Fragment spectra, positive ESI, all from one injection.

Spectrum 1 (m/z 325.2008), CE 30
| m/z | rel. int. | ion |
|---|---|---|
| 57.0334 | 47 | C3H5O+ |
| 57.0697 | 40 | C4H9+ |
| 69.0697 | 52 | C5H9+ |
| 79.0393 | 29 | C2H7O3+ |
| 81.0698 | 74 | C6H9+ |
| 83.0854 | 100 | C6H11+ |
| 90.8867 | 26 |  |
| 93.9724 | 30 |  |
| 95.0853 | 88 | C7H11+ |
| 97.0646 | 38 | C6H9O+ |
| 97.1011 | 64 | C7H13+ |
| 107.0852 | 42 | C8H11+ |
| 109.1009 | 61 | C8H13+ |
| 121.1008 | 83 | C9H13+ |
| 125.0952 | 33 | C8H13O+ |
| 135.1166 | 68 | C10H15+ (loss of C8H14O5) |
| 149.1334 | 46 |  |
| 169.0851 | 35 | C9H13O3+ (loss of C9H16O2) |
| 308.3405 | 28 |  |
What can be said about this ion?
Best ion formula, uncertain: C18H29O5+. (p = 0.81) The spectrum may be mixed. Retention time: 2.8 min.
Ranked candidates for C18H28O5 [M+H]+: 3-(2,5-dioxo-4-undecylfuran-3-yl)propanoic acid, CCCCCCCCCCCC1=C(CCC(=O)O)C(=O)OC1=O: 0.06; 5-[(Z)-dodec-5-enoyl]-2,2-dimethyl-1,3-dioxane-4,6-dione, CCCCCCC=CCCCC(=O)C1C(=O)OC(C)(C)OC1=O: 0.04; none of these: 0.90

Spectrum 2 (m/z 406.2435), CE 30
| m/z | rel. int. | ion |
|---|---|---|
| 65.2836 | 66 |  |
| 88.1120 | 100 | C5H14N+ |
| 89.8167 | 61 |  |
| 97.0642 | 97 | C6H9O+ |
| 100.4835 | 62 |  |
Annotation?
Best ion formula, uncertain: C19H36NO8+. This scan alone may not settle the call. (p = 0.83). Retention time: 2.8 min.

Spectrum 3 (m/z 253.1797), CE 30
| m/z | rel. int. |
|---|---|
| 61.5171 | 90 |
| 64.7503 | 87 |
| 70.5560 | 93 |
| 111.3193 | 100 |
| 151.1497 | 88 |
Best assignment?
Best ion formula, uncertain: C15H25O3+. This scan alone may not settle the call. Some main peaks are unassigned, so the spectrum may be mixed. The spectrum may be mixed. Retention time: 2.8 min.

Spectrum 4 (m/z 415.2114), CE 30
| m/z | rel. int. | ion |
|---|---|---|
| 96.5287 | 6 |  |
| 119.0853 | 100 | C9H11+ |
| 270.5981 | 7 |  |
| 371.4093 | 7 |  |
What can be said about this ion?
Composition C24H31O6+; not identified further. This scan alone may not settle the call. (p = 0.93). Retention time: 2.8 min.
Ranked candidates: Schizandrin, COc1cc2c(c(OC)c1OC)-c1c(cc(OC)c(OC)c1OC)CC(C)(O)C(C)C2 as [M+H-H2O]+: 0.21; Dimethyldibenzylidene sorbitol, Cc1ccc(C2OC3COC(c4ccc(C)c(C)c4)OC3C(C(O)CO)O2)cc1C as [M+H]+: 0.05; CCc1ccc(C2OC3COC(c4ccc(CC)cc4)OC3C(C(O)CO)O2)cc1 as [M+H]+: 0.03; none of these: 0.71

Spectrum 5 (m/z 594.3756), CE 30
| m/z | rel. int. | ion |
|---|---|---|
| 86.0965 | 3 |  |
| 184.0730 | 100 | C5H15NO4P+ |
| 594.3752 | 4 | precursor |
Which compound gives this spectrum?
A weak lead: PC 21:1;O, C29H56NO9P, [M+H]+. (p = 0.54). Retention time: 2.8 min.

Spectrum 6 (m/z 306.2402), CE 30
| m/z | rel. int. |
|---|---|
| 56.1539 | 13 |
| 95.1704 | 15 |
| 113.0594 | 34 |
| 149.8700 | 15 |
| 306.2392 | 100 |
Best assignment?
Composition C17H33NNaO2+; not identified further. This ion alone may not settle the call. Retention time: 2.8 min.

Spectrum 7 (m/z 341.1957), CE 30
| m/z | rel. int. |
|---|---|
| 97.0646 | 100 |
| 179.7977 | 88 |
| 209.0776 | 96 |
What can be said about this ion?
Best ion formula, uncertain: C18H29O6+. This scan alone may not settle the call. The spectrum may be mixed. Retention time: 2.8 min.

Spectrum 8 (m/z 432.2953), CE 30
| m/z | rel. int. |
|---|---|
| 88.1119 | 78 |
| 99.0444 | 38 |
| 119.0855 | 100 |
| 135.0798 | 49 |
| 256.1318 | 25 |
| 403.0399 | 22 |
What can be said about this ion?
Formula candidates: C22H42NO7+ (62% of fragment height). Under C22H42NO7+: assigned ions: 135.0798 C9H11O+, 119.0855 C9H11+, 99.0444 C5H7O2+, 88.1119 C5H14N+. The spectrum may be mixed. Retention time: 2.8 min.

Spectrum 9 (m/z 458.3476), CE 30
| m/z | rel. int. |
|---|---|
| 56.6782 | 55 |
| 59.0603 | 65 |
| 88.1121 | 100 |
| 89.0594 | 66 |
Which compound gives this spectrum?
Composition C25H48NO6+; not identified further. This scan alone may not settle the call. (p = 0.98) The spectrum may be mixed. Retention time: 2.8 min.

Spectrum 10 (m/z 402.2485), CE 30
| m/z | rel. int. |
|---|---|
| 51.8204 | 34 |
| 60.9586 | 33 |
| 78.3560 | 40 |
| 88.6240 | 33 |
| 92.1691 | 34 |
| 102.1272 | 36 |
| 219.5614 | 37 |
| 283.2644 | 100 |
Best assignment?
Best ion formula, uncertain: C20H36NO7+. This ion alone may not settle the call. Some main peaks are unassigned, so the spectrum may be mixed. The spectrum may be mixed. Retention time: 2.8 min.

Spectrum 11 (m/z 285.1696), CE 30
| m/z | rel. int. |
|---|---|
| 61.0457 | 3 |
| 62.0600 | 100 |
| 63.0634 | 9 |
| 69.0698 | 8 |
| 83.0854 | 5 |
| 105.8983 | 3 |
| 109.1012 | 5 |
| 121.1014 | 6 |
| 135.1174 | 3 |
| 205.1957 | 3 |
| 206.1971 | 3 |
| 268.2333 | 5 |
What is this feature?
Best ion formula, uncertain: C15H25O5+. This scan alone may not settle the call. Some main peaks are unassigned, so the spectrum may be mixed. The spectrum may be mixed. Retention time: 2.8 min.

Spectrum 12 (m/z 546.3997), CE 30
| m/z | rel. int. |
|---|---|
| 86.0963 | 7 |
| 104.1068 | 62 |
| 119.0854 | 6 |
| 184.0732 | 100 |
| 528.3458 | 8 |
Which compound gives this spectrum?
Small ions: 119.0854 C9H11+, 104.1068 C5H14NO+, 86.0963 C5H12N+. Commonly read as 104.1068 (choline), though other structures fit. The spectrum may be mixed. Retention time: 2.8 min.

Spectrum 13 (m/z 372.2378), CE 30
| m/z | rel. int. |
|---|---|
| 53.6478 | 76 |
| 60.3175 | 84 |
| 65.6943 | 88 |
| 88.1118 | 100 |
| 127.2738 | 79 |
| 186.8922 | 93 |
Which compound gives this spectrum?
Best ion formula, uncertain: C19H34NO6+. This ion alone may not settle the call. Some main peaks are unassigned, so the spectrum may be mixed. The spectrum may be mixed. Retention time: 2.8 min.

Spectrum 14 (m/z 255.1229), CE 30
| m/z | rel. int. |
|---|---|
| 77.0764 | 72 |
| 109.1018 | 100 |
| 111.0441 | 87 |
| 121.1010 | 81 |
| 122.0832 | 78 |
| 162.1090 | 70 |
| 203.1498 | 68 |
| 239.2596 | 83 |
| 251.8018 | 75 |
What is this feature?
Best ion formula, uncertain: C13H19O5+. This scan alone may not settle the call. Some main peaks are unassigned, so the spectrum may be mixed. The spectrum may be mixed. Retention time: 2.8 min.

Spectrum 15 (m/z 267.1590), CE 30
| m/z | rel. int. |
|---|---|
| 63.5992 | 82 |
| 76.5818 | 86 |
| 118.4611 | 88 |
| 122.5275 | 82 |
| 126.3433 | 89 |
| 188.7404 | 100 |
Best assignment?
Composition C15H23O4+; not identified further. This scan alone may not settle the call. Some main peaks are unassigned, so the spectrum may be mixed. The spectrum may be mixed. Retention time: 2.8 min.

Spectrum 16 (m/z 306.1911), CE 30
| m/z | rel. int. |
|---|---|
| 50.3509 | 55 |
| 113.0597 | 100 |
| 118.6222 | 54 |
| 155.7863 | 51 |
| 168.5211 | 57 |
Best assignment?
Composition C14H28NO6+; not identified further. This scan alone may not settle the call. The spectrum may be mixed. Retention time: 2.8 min.

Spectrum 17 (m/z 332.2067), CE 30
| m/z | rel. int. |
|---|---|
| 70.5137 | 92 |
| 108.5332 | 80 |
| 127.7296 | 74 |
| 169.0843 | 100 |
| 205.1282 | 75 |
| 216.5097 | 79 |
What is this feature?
Best ion formula, uncertain: C16H30NO6+. This scan alone may not settle the call. Some main peaks are unassigned, so the spectrum may be mixed. Retention time: 2.8 min.

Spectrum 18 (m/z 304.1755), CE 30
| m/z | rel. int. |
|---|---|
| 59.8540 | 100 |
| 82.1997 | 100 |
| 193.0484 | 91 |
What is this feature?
Best ion formula, uncertain: C14H26NO6+. This scan alone may not settle the call. Some main peaks are unassigned, so the spectrum may be mixed. Retention time: 2.8 min.

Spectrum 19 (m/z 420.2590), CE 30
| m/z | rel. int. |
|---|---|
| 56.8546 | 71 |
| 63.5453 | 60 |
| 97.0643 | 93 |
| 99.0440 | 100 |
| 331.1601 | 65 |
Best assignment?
Best ion formula, uncertain: C20H38NO8+. This scan alone may not settle the call. Retention time: 2.8 min.

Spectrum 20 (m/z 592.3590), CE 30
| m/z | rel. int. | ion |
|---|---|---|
| 86.0962 | 3 |  |
| 88.1116 | 3 |  |
| 97.0645 | 5 | C6H9O+ |
| 119.0862 | 6 | C9H11+ |
| 184.0732 | 100 | C5H15NO4P+ |
| 546.3804 | 4 |  |
| 592.3645 | 7 | precursor |
Identity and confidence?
Best ion formula, uncertain: C29H55NO9P+. This scan alone may not settle the call. (p = 0.70). Retention time: 2.8 min.

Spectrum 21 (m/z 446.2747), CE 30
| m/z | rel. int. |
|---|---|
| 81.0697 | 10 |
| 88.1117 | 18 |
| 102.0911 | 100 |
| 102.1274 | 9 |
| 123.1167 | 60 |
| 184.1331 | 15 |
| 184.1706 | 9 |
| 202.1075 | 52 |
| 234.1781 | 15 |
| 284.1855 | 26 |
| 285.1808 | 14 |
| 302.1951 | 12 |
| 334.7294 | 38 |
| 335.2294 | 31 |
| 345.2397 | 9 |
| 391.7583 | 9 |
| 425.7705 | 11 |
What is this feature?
Formula candidates: C22H40NO8+ (67% of fragment height). Under C22H40NO8+: assigned ions: 302.1951 C15H28NO5+, 284.1855 C15H26NO4+, 202.1075 C9H16NO4+, 184.1331 C10H18NO2+, 123.1167 C9H15+, 81.0697 C6H9+. The spectrum may be mixed. Retention time: 2.8 min.

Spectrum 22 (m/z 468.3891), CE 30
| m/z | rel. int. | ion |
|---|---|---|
| 71.0854 | 36 | C5H11+ |
| 83.0097 | 12 |  |
| 85.1009 | 23 | C6H13+ |
| 88.1118 | 25 |  |
| 89.0595 | 48 |  |
| 97.0645 | 16 | C6H9O+ |
| 133.0862 | 34 |  |
| 184.0723 | 14 |  |
| 187.9388 | 15 |  |
| 283.1752 | 23 | C12H27O7+ (loss of C12H27N) |
| 325.2738 | 33 |  |
| 326.2782 | 28 |  |
| 327.2812 | 100 |  |
Annotation?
Best ion formula, uncertain: C24H54NO7+. This scan alone may not settle the call. (p = 0.72) The spectrum may be mixed. Retention time: 2.8 min.

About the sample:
Species: Caenorhabditis elegans
MS platform: Thermo Orbitrap ID-X Tribrid
Method: positive mode lipidomics, C18
Medium: NGM plates with OP50, 51 mM NaCl
Genotype: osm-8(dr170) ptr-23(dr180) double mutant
Time: day 1 adult
Material: whole worms (day 1 adults)
This injection: sample source: C.Elegans tissue
Project: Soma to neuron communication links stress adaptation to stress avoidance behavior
